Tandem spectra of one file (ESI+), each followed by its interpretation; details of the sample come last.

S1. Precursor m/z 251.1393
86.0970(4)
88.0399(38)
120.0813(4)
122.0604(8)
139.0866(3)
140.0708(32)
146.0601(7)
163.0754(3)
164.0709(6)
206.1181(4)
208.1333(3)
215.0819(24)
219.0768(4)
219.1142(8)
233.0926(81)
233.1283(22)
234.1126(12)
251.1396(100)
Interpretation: C13H19N2O3+; most likely C13H18N2O3 as [M+H]+. No structure assigned. Confidence 0.84. Observed at 2.9 min.
Peak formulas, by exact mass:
251.1396 C13H19N2O3+ (precursor)
234.1126 C13H16NO3+ (loss of NH3)
233.1283 C13H17N2O2+ (loss of H2O)
219.1142 C12H15N2O2+ (loss of CH4O)
206.1181 C12H16NO2+ (loss of CH3NO)
164.0709 C9H10NO2+ (loss of C4H9NO)
146.0601 C9H8NO+
140.0708 C7H10NO2+
122.0604 C7H8NO+
120.0813 C8H10N+
88.0399 C3H6NO2+
86.0970 C5H12N+
Structure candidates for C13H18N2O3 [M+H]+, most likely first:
Cladosin C (major tautomer), CC(C)=C1NC(=O)C(C(=N)C=CCC(C)O)=C1O 0.13
none of these 0.87

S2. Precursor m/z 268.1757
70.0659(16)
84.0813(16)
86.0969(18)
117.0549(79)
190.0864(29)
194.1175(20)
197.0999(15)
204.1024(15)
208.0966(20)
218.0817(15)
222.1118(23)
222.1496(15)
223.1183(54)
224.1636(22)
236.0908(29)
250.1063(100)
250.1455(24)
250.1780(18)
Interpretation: Ion formula probably C11H26NO6+. The call may need more than this one scan. Observed at 2.9 min.

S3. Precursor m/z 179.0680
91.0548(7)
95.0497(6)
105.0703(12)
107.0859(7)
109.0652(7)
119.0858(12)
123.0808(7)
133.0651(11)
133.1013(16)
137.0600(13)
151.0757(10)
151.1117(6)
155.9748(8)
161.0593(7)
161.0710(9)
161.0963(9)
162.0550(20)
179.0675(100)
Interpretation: Ion formula probably C8H12NaO3+. Observed at 2.8 min.

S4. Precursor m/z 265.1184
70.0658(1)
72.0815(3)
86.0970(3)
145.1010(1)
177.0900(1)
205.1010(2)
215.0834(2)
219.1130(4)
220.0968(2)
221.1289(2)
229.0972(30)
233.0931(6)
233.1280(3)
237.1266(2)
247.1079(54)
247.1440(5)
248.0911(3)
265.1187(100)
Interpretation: C13H17N2O4+; most likely C13H16N2O4 as [M+H]+. No structure assigned. Confidence 0.70. Observed at 2.9 min.
Peak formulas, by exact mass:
265.1187 C13H17N2O4+ (precursor)
247.1079 C13H15N2O3+ (loss of H2O)
233.0931 C12H13N2O3+ (loss of CH4O)
229.0972 C13H13N2O2+ (loss of 2 H2O)
221.1289 C12H17N2O2+ (loss of CO2)
219.1130 C12H15N2O2+ (loss of CH2O2)
86.0970 C5H12N+
72.0815 C4H10N+

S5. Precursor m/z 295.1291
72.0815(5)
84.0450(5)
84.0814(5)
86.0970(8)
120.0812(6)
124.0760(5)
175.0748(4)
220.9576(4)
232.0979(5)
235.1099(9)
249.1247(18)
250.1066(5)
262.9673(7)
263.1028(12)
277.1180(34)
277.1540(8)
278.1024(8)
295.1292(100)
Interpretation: C14H19N2O5+; most likely C14H18N2O5 as [M+H]+. No structure assigned. Confidence 0.75. Observed at 2.8 min.
Peak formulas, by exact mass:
295.1292 C14H19N2O5+ (precursor)
278.1024 C14H16NO5+ (loss of NH3)
263.1028 C13H15N2O4+ (loss of CH4O)
249.1247 C13H17N2O3+ (loss of CH2O2)
232.0979 C13H14NO3+ (loss of CH5NO2)
124.0760 C7H10NO+
120.0812 C8H10N+
86.0970 C5H12N+
84.0814 C5H10N+
84.0450 C4H6NO+
72.0815 C4H10N+

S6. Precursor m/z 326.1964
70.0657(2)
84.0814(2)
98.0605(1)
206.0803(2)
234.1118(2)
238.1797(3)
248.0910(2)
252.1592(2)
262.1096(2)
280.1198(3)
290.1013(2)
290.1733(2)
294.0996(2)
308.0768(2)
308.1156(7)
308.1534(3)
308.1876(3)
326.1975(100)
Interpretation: Precursor loses H2O to 308.1876. Fragments with one fitting formula: 98.0605 C5H8NO+, 84.0814 C5H10N+, 70.0657 C4H8N+. Observed at 2.8 min.

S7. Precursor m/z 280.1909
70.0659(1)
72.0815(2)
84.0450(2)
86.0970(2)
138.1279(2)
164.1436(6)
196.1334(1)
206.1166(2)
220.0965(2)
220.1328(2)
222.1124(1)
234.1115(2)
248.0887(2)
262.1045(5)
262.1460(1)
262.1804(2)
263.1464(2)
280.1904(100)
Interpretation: Composition C16H26NO3+; not identified further. Observed at 2.8 min.

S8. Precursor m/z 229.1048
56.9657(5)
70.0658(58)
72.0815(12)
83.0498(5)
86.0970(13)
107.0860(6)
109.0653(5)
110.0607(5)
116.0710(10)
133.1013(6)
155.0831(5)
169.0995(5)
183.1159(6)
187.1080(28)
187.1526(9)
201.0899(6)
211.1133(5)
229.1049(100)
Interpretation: Fragments with one fitting formula: 110.0607 C6H8NO+, 86.0970 C5H12N+, 72.0815 C4H10N+, 70.0658 C4H8N+. Observed at 2.8 min.

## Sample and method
Source given for the study: dissolved organic matter
Mass spectrometer: Q Exactive Plus
Study design: An interlaboratory study of dissolved organic matter (DOM) analysed by LC-MS/MS. Sample types appear to include a DOM extract (A), dilutions or mixtures with M (A5M, A15M, A45M), M alone, and a solid-phase extraction blank. Triplicate injections per sample.
Preparation in this study: Solid-phase extraction (PPL) of DOM; LC-MS/MS on Q Exactive Plus, positive mode, MS2 acquisition.
Material: dissolved organic matter, PPL extract
Project: NIOZ data for DOM interlaboratory study
Tags: NIOZ DOM interlaboratory study data
Repository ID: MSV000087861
